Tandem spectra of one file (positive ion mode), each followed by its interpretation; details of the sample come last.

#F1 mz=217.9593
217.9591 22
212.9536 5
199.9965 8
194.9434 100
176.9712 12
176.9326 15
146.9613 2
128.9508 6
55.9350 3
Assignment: Likely inorganic or metal-containing ion. Elutes at 6.6 min.

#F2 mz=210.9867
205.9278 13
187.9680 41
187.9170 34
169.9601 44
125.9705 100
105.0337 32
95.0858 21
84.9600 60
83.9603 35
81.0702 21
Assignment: Likely inorganic or metal-containing ion. Elutes at 6.6 min.

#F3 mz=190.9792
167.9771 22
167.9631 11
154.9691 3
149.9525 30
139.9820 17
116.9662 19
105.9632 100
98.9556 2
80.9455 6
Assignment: Likely inorganic or metal-containing ion. Elutes at 6.6 min.

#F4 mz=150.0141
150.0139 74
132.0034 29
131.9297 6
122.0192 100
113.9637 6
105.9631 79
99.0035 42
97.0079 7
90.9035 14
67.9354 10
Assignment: Mass differences fit H2O to 132.0034, CO to 122.0192. Elutes at 6.7 min.

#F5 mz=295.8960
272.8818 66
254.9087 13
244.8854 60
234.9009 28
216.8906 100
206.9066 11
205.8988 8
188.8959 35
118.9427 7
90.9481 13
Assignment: Likely inorganic or metal-containing ion. Elutes at 6.7 min.

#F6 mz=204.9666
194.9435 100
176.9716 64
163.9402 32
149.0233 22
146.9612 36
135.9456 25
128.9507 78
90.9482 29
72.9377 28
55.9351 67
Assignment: Likely inorganic or metal-containing ion. Elutes at 6.8 min.

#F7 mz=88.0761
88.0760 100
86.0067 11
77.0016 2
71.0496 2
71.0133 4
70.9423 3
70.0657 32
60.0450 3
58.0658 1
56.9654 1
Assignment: Likely formula C4H9NO ([M+H]+, ion C4H10NO+). Elutes at 6.8 min.
Assigned peaks: 60.0450 C2H6NO+ loss of C2H4; 70.0657 C4H8N+ loss of H2O; 71.0496 C4H7O+ loss of NH3; 88.0760 precursor

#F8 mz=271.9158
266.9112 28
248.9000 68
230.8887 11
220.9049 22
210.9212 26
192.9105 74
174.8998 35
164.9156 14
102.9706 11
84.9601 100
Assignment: Likely inorganic or metal-containing ion. Elutes at 6.8 min.

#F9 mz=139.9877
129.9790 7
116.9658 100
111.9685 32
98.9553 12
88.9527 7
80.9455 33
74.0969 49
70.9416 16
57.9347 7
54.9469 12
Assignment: Likely inorganic or metal-containing ion. Elutes at 6.9 min.

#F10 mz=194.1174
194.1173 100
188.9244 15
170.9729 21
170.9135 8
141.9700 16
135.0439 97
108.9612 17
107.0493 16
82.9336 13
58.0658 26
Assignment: Ion formula probably C11H16NO2+. This spectrum alone may not be enough to confirm it. Elutes at 6.9 min.
Assigned peaks: 58.0658 C3H8N+; 107.0493 C7H7O+ loss of C4H9NO; 135.0439 C8H7O2+ loss of C3H9N; 194.1173 precursor

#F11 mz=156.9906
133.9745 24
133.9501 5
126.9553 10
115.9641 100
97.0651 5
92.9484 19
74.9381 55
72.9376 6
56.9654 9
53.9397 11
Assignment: Likely inorganic or metal-containing ion. Elutes at 6.9 min.

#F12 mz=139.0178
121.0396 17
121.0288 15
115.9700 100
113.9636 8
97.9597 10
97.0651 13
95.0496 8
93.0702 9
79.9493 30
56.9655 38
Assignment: No confident match or formula. Elutes at 6.9 min.

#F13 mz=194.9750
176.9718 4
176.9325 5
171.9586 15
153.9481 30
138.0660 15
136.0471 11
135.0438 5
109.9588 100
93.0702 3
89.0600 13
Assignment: Unassigned. Elutes at 6.9 min.

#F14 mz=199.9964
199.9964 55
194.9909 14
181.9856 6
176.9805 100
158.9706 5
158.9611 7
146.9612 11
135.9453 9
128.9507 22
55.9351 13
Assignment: Likely inorganic or metal-containing ion. Elutes at 7.0 min.

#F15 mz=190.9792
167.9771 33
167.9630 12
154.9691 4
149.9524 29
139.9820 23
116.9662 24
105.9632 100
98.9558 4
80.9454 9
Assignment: Likely inorganic or metal-containing ion. Elutes at 7.0 min.

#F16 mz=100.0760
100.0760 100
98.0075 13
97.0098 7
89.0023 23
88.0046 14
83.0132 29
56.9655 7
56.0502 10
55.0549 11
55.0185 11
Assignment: The ion is C5H10NO+. Elutes at 7.2 min.

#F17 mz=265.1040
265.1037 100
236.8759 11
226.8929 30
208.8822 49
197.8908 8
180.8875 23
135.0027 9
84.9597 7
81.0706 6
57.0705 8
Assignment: Small ions: 81.0706 C6H9+, 57.0705 C4H9+. Elutes at 7.2 min.

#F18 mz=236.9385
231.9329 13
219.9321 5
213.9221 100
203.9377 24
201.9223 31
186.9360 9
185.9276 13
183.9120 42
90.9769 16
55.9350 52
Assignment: Likely inorganic or metal-containing ion. Elutes at 7.2 min.

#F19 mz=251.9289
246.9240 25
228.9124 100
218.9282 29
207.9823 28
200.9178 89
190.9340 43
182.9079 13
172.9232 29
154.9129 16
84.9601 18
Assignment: Likely inorganic or metal-containing ion. Elutes at 7.2 min.

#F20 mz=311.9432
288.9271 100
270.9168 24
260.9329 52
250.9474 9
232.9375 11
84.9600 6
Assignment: Likely inorganic or metal-containing ion. Elutes at 7.2 min.

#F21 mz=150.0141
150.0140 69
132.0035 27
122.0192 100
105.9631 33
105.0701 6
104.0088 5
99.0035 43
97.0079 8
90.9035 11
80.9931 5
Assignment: Mass differences fit H2O to 132.0035, CO to 122.0192. Elutes at 7.3 min.

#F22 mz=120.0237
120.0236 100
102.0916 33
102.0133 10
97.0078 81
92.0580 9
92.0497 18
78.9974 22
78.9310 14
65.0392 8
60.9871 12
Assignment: Mass differences fit H2O to 102.0133. Elutes at 7.3 min.

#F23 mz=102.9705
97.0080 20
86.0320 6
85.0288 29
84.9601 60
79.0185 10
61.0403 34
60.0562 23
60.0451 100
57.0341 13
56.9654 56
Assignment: Reads as calcium adduct ion (CaC2H2NNa+). Elutes at 7.3 min.

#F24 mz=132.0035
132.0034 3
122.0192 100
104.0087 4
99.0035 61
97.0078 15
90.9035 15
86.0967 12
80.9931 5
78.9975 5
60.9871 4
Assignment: Reads as magnesium adduct ion (MgC4H5O2Na+). Elutes at 7.3 min.

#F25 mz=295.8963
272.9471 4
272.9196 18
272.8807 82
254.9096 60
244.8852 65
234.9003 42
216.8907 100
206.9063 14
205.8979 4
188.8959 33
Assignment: Likely inorganic or metal-containing ion. Elutes at 7.3 min.

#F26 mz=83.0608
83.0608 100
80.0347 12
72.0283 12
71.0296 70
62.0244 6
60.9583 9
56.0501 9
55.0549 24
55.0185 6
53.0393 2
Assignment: Likely formula C4H6N2 ([M+H]+, ion C4H7N2+). Elutes at 7.3 min.

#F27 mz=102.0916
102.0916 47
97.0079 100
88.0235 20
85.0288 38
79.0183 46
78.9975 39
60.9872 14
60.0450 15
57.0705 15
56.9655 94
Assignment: The ion is C5H12NO+. Much of the strong signal is not assigned to this ion. Elutes at 7.4 min.

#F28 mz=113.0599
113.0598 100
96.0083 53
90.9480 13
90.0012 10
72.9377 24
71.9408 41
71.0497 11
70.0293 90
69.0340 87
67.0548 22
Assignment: Likely formula C6H8O2 ([M+H]+, ion C6H9O2+). Elutes at 7.4 min.

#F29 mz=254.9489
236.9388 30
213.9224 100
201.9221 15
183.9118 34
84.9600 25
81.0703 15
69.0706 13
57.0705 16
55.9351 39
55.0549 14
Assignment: Reads as iron adduct ion (FeC7H6N3O2Cl+). Elutes at 7.4 min.

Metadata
MS platform: q-exactive plus
Study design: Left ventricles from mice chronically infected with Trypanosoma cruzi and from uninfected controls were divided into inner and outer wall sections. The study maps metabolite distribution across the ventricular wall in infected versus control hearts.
Sample metadata: run type: blank
Data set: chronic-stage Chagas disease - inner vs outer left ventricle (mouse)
